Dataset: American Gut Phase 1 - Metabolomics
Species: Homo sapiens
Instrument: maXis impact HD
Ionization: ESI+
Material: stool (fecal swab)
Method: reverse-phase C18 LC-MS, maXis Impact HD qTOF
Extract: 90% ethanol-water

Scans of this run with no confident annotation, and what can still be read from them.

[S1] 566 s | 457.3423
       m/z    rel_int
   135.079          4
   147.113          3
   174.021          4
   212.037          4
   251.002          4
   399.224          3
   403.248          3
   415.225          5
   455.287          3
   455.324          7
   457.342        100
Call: Ion formula probably C28H45N2O3+. A better scan would help confirm this.

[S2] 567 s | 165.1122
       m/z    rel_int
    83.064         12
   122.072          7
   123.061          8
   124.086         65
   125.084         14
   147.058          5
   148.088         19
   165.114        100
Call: Ion formula probably C8H13N4+. A better scan would help confirm this.

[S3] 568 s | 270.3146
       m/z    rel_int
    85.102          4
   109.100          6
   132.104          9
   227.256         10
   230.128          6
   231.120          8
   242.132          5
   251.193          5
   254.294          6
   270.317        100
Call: Ion formula probably C18H40N+.

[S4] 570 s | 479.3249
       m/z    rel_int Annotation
    87.044          2  C4H7O2+
    89.059          2
    98.985         42
   116.995          3
   124.937          4
   133.087          4
   167.096          2
   169.202          2
   267.165         10
   285.186          2 C19H25O2+
   311.133          5
   312.139          3
   363.975          3
   435.361          7
   436.361          2
   436.389          2
   437.332          2
   449.871          3
   458.395          3
   471.754          2
   476.416          2
   479.325        100 C28H44N2NaO3+ (precursor)
Call: Ion formula probably C28H44N2NaO3+. This ion alone may not settle the call.

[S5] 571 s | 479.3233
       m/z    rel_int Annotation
    79.055          4    C6H7+
    87.043          4
    91.060          6
    98.985         59
   100.986          4
   124.937          6
   139.013          4 C3H4N2NaO3+
   169.186          4
   228.239          3
   256.271          9
   267.171          6
   268.180          7
   270.304          3
   309.330          4
   311.137          5 C16H20N2NaO3+
   312.011          5
   394.968          3
   420.831          5
   435.364          7
   436.372          5
   476.384          5
   479.324        100 C28H44N2NaO3+ (precursor)
Call: Ion formula probably C28H44N2NaO3+. This ion alone may not settle the call.

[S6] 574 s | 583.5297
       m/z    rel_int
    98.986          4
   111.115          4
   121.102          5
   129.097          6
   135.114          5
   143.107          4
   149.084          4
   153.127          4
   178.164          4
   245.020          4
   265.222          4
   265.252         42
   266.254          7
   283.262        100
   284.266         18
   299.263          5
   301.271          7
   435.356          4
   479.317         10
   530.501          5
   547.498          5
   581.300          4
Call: Ion formula probably C36H71O5+.

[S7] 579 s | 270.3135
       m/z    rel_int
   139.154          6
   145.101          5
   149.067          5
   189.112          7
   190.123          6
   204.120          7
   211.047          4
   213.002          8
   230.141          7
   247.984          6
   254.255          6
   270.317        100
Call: Ion formula probably C18H40N+. A better scan would help confirm this.

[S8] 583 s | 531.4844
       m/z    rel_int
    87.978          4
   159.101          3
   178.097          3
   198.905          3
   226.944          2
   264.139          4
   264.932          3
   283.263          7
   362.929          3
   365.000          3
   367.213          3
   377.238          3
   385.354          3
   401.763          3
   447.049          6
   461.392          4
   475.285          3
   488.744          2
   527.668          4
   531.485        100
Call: Ion formula probably C32H64N2NaO2+. This ion alone may not settle the call.

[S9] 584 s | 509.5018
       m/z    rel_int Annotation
    97.100          8
    99.118          6
   165.074          9
   226.213          6
   227.200          6 C14H27O2+
   243.244          6 C14H31N2O+
   253.263         16 C16H33N2+
   254.249        100 C16H32NO+
   265.248          7
   271.275         34 C16H35N2O+
   272.278          8
   281.292         28
   282.279         91 C18H36NO+
   283.164          8
   283.276         21 C17H35N2O+
   284.292          7
   299.303         25
   300.306         11
   310.305         15
   440.118          6
   463.330          6
   509.506         95 C32H65N2O2+ (precursor)
Call: Ion formula probably C32H65N2O2+. A better scan would help confirm this.
Structure candidates for C32H64N2O2 [M+H]+, most likely first: 0.11 N-[2-(tetradecanoylamino)ethyl]hexadecanamide, CCCCCCCCCCCCCCCC(=O)NCCNC(=O)CCCCCCCCCCCCC; 0.03 N-[4-(tetradecanoylamino)butyl]tetradecanamide, CCCCCCCCCCCCCC(=O)NCCCCNC(=O)CCCCCCCCCCCCC; 0.86 other

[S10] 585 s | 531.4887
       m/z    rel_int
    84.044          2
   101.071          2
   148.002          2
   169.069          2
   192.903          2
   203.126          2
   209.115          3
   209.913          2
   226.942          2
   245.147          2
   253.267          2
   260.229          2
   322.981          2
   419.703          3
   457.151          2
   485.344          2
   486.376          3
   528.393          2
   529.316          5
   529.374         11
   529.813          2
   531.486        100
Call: Ion formula probably C32H64N2NaO2+. This ion alone may not settle the call.

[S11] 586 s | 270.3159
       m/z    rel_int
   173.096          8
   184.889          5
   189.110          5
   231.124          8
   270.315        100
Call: Ion formula probably C18H40N+.

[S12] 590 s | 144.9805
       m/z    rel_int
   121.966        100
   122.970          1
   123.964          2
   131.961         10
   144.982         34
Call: Likely inorganic or metal-containing ion.

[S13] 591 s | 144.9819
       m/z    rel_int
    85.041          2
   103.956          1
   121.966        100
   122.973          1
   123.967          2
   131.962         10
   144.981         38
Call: Likely inorganic or metal-containing ion.

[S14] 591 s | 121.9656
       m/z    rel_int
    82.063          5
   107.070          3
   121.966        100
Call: Likely inorganic or metal-containing ion. A better scan would help confirm this.

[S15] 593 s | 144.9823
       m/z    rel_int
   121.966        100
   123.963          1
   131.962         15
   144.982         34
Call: Likely inorganic or metal-containing ion.

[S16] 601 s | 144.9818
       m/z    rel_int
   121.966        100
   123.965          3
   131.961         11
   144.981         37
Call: Likely inorganic or metal-containing ion.

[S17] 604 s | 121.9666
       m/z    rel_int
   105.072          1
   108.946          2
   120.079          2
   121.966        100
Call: Likely inorganic or metal-containing ion. A better scan would help confirm this.

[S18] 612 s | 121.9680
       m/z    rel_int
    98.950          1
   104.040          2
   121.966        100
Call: Likely inorganic or metal-containing ion. A better scan would help confirm this.

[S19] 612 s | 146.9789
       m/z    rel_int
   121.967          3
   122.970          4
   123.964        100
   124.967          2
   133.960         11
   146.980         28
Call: Likely inorganic or metal-containing ion.

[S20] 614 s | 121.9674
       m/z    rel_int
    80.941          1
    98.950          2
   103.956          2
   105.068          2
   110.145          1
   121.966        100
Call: Likely inorganic or metal-containing ion.

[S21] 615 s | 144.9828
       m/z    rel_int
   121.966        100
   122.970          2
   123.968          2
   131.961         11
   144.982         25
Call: Likely inorganic or metal-containing ion.

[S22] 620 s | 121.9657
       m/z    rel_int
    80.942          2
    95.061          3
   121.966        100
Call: Likely inorganic or metal-containing ion. A better scan would help confirm this.
